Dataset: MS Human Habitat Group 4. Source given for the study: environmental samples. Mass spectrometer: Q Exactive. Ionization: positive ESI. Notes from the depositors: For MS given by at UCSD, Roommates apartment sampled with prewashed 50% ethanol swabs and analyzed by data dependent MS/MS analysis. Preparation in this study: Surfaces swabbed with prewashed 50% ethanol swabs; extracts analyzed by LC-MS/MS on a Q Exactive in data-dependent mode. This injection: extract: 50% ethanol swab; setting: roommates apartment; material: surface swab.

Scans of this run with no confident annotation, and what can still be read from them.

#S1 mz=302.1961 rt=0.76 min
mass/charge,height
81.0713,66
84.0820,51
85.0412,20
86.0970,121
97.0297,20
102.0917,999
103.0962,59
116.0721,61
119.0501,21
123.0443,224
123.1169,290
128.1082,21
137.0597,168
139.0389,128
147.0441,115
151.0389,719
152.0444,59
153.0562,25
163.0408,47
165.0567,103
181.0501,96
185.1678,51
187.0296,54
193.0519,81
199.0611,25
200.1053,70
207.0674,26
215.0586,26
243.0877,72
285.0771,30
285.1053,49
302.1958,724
Tentatively CC1(C)CC(OC(=O)CCC(=O)O)CC(C)(C)N1CCO (C15H27NO5, [M+H]+).
Fragment ions: 86.0970 C5H12N+; 102.0917 C5H12NO+; 123.0443 C7H7O2+ (loss of C8H21NO3); 123.1169 C9H15+ (loss of C6H13NO5); 137.0597 C8H9O2+ (loss of C7H19NO3); 139.0389 C7H7O3+ (loss of C8H21NO2); 147.0441 C9H7O2+ (loss of C6H21NO3); 151.0389 C8H7O3+ (loss of C7H21NO2); 302.1958 C15H28NO5+ (precursor)
Candidates for C15H27NO5 [M+H]+, with the chance of each: CC1(C)CC(OC(=O)CCC(=O)O)CC(C)(C)N1CCO 0.69; something else 0.31

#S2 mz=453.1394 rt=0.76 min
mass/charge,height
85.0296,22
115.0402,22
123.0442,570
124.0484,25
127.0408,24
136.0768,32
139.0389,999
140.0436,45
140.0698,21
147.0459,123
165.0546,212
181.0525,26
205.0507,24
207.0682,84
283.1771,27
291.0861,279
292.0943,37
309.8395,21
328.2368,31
[M+H]+ of C21H24O11; a weak lead is Catechin 7-O-glucopyranoside, OCC1OC(Oc2cc(O)c3c(c2)OC(c2ccc(O)c(O)c2)C(O)C3)C(O)C(O)C1O or something close to it.
Fragment ions: 123.0442 C7H7O2+; 139.0389 C7H7O3+; 165.0546 C9H9O3+; 291.0861 C15H15O6+ (loss of C6H10O5)
Candidates for C21H24O11 [M+H]+, with the chance of each: Catechin 7-O-glucopyranoside, OCC1OC(Oc2cc(O)c3c(c2)OC(c2ccc(O)c(O)c2)C(O)C3)C(O)C(O)C1O 0.50; Catechin-5-O-glucoside, OCC1OC(Oc2cc(O)cc3c2CC(O)C(c2ccc(O)c(O)c2)O3)C(O)C(O)C1O 0.17; Catechin 4'-O-glucopyranoside, OCC1OC(Oc2ccc(C3Oc4cc(O)cc(O)c4CC3O)cc2O)C(O)C(O)C1O 0.07; Catechin 3'-glucoside, OCC1OC(Oc2cc(C3Oc4cc(O)cc(O)c4CC3O)ccc2O)C(O)C(O)C1O 0.05; something else 0.21

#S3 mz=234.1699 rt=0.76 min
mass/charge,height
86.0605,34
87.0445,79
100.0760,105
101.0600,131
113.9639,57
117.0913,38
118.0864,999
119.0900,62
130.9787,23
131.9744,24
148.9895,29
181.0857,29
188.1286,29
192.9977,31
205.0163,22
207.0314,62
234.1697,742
Tentative composition C11H24NO4+.
Fragment ions: 87.0445 C4H7O2+ (loss of C7H17NO2); 100.0760 C5H10NO+ (loss of C6H14O3); 101.0600 C5H9O2+ (loss of C6H15NO2); 118.0864 C5H12NO2+ (loss of C6H12O2); 234.1697 C11H24NO4+ (precursor)

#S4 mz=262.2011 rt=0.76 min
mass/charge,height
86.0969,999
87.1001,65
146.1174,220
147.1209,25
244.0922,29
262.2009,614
C13H28NO4+; most likely C13H27NO4 as [M+H]+. No structure assigned.
Fragment ions: 86.0969 C5H12N+ (loss of C8H16O4); 146.1174 C7H16NO2+ (loss of C6H12O2); 262.2009 C13H28NO4+ (precursor)

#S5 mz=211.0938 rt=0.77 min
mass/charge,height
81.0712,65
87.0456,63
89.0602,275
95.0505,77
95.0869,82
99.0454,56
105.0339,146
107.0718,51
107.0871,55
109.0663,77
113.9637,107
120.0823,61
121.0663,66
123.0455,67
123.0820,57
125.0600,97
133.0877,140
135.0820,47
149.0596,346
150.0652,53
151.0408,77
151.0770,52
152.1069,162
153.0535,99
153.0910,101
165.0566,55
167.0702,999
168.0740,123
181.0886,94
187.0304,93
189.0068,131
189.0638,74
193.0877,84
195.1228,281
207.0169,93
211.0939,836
Tentative composition C9H16NaO4+. The call may need more than this one scan.

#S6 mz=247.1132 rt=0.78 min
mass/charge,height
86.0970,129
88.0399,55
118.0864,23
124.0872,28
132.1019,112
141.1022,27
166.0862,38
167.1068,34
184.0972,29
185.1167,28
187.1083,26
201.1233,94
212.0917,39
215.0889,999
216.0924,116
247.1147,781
Fragments with one fitting formula: 88.0399 C3H6NO2+, 86.0970 C5H12N+. No formula scored well. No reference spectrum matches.

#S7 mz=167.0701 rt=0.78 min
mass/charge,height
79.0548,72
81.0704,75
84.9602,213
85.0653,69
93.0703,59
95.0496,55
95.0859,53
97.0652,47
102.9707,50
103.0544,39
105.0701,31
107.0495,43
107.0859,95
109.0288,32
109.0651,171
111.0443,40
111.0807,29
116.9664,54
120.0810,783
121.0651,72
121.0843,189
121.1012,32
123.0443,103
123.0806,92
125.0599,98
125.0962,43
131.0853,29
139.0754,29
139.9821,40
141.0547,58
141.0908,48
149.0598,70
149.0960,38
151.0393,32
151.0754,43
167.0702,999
Losses from the precursor: C2H2O to 125.0599, CO2 to 123.0806. Fragments with one fitting formula: 123.0443 C7H7O2+, 121.0651 C8H9O+, 111.0443 C6H7O2+, 109.0651 C7H9O+, 107.0859 C8H11+, 107.0495 C7H7O+, 97.0652 C6H9O+, 95.0859 C7H11+, 95.0496 C6H7O+, 93.0703 C7H9+, 85.0653 C5H9O+, 81.0704 C6H9+, 79.0548 C6H7+. No formula scored well. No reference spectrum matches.

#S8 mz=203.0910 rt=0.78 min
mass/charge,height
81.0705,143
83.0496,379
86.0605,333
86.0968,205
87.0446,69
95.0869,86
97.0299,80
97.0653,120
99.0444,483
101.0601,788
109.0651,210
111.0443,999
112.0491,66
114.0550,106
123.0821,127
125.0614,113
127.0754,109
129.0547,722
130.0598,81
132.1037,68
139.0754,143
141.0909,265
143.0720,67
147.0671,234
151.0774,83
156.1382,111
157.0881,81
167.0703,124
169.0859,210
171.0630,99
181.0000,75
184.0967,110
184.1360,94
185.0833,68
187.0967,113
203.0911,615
Losses from the precursor: 2 H2O to 167.0703, CH2O2 + H2O to 139.0754. Fragments with one fitting formula: 111.0443 C6H7O2+, 109.0651 C7H9O+, 101.0601 C5H9O2+, 99.0444 C5H7O2+, 97.0653 C6H9O+, 87.0446 C4H7O2+, 86.0605 C4H8NO+, 83.0496 C5H7O+, 81.0705 C6H9+. No formula scored well. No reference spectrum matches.

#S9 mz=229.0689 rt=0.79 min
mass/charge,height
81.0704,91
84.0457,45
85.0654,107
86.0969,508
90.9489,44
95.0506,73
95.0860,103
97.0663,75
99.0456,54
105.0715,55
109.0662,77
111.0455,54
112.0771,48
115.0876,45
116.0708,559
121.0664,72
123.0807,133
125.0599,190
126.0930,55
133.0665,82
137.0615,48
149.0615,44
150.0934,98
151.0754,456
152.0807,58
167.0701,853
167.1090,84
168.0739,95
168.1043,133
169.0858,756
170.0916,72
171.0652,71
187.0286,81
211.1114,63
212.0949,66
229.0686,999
Fragments with one fitting formula: 123.0807 C8H11O+, 85.0654 C5H9O+. No formula scored well. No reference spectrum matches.

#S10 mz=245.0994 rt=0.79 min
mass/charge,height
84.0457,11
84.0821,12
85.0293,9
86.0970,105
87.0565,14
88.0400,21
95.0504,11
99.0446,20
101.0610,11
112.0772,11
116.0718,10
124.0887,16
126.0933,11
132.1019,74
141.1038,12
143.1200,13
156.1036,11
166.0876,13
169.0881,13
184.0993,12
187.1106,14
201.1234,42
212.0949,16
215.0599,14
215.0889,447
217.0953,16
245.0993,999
Losses from the precursor: CH2O to 215.0889. No formula scored well. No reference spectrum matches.

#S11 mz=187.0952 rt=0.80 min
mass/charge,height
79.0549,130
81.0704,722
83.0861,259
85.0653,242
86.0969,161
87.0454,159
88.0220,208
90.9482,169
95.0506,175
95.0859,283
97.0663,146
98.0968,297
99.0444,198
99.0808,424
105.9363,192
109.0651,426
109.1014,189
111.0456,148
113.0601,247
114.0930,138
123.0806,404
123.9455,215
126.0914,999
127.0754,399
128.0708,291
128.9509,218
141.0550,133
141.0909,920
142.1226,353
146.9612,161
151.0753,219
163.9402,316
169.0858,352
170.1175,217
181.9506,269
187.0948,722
Losses from the precursor: H2O to 169.0858, CH2O2 to 141.0909, C2H4O2 to 127.0754, CH2O2 + H2O to 123.0806. Fragments with one fitting formula: 141.0550 C7H9O3+, 113.0601 C6H9O2+, 109.1014 C8H13+, 109.0651 C7H9O+, 99.0808 C6H11O+, 99.0444 C5H7O2+, 95.0859 C7H11+, 85.0653 C5H9O+, 83.0861 C6H11+, 81.0704 C6H9+, 79.0549 C6H7+. No formula scored well. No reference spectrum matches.

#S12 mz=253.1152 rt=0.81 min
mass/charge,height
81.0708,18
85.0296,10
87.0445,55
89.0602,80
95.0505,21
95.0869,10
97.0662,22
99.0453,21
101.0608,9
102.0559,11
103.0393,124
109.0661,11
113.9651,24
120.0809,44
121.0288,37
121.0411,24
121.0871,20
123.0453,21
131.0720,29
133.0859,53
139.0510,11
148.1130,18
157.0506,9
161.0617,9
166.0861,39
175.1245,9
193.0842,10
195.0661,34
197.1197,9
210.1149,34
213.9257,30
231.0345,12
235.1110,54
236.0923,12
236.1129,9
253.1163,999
Fragments with one fitting formula: 103.0393 C4H7O3+, 102.0559 C4H8NO2+, 89.0602 C4H9O2+, 87.0445 C4H7O2+, 81.0708 C6H9+. Commonly read as 89.0602 (polyethylene glycol unit), though other structures fit. No formula scored well. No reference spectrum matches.

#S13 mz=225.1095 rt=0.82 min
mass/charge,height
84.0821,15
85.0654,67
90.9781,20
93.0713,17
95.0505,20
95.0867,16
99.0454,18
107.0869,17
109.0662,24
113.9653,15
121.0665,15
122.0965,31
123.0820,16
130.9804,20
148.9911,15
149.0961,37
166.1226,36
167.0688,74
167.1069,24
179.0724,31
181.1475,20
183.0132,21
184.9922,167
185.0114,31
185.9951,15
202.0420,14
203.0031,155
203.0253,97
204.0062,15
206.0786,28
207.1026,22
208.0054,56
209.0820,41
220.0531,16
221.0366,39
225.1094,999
C10H18NaO4+; most likely C10H18O4 as [M+Na]+. No structure assigned.

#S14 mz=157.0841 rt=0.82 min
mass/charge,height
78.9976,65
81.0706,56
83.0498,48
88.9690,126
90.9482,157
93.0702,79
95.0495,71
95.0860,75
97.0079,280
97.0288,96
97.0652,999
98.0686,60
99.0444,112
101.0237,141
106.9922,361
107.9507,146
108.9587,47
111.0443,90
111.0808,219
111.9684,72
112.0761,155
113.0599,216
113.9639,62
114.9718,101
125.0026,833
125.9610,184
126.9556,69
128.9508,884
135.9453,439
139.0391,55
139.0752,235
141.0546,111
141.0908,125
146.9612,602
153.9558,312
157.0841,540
Tentative composition C6H14NaO3+. The call may need more than this one scan. Some main peaks are unassigned, so the spectrum may be mixed.

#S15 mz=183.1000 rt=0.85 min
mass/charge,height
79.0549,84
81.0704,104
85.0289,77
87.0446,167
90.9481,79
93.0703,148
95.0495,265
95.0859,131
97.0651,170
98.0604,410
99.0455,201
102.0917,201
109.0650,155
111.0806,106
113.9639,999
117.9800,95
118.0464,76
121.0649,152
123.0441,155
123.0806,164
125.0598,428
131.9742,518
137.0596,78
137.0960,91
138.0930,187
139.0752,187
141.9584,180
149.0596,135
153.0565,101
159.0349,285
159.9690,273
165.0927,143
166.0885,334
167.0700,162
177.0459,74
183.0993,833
The ion is C6H11N6O+. Possibly formed in the source. Some main peaks are unassigned, so the spectrum may be mixed.

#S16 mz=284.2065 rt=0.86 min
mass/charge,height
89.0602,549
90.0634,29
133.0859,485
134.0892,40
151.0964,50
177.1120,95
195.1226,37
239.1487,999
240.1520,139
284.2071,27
Tentatively 3,6,9,12,15-Pentaoxaheptadecan-1-ol, CCOCCOCCOCCOCCOCCO (C12H26O6, [M+NH4]+). Likely class: Organooxygen compounds.
Fragment ions: 89.0602 C4H9O2+ (loss of C8H21NO4); 151.0964 C6H15O4+ (loss of C6H15NO2); 239.1487 C10H23O6+ (loss of C2H7N); 284.2071 C12H30NO6+ (precursor)
Candidates for C12H26O6 [M+NH4]+, with the chance of each: 3,6,9,12,15-Pentaoxaheptadecan-1-ol, CCOCCOCCOCCOCCOCCO 0.55; something else 0.45
